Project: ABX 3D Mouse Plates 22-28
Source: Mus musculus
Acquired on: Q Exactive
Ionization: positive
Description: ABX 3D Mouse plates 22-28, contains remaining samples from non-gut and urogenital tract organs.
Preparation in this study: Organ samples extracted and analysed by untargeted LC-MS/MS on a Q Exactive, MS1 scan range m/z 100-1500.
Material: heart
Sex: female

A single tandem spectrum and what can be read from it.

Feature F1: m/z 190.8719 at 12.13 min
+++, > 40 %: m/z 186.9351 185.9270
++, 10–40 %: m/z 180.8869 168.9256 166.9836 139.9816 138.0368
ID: Likely inorganic or metal-containing ion. Estimated probability 0.80.
